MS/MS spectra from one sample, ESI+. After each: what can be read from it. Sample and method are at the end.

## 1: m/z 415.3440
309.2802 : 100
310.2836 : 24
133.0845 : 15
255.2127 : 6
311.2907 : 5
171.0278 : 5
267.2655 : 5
Tentatively 2-[2-(2-hydroxyethoxy)ethoxy]ethyl (Z)-octadec-9-enoate, CCCCCCCCC=CCCCCCCCC(=O)OCCOCCOCCO or a related isomer (C24H46O5, [M+H]+). Likely class: Fatty Acyls. This scan alone may not settle the call. RT 7.8 min.
Candidates for C24H46O5 [M+H]+, with the chance of each: 0.53 2-[2-(2-hydroxyethoxy)ethoxy]ethyl (Z)-octadec-9-enoate, CCCCCCCCC=CCCCCCCCC(=O)OCCOCCOCCO; 0.47 not listed
Fragment ions: 309.2802: C20H37O2+

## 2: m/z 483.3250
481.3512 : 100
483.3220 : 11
Ion formula probably C26H47N2O4S+. This ion alone may not settle the call. Some main peaks are unassigned, so the spectrum may be mixed. RT 7.8 min.

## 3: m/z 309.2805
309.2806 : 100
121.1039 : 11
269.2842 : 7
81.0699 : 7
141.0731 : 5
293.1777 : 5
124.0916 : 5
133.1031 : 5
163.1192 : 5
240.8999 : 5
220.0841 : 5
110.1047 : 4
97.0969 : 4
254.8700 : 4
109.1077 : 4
Ion formula probably C20H37O2+. This scan alone may not settle the call. RT 7.7 min.

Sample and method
Organism or sample type: Homo sapiens
Instrument: maXis
Study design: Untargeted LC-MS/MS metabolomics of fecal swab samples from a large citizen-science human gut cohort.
Material: feces
Clinical group: unhealthy (not otherwise specified)
Extract: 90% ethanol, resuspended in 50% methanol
Title: AmericanGut3K dataset
Accession: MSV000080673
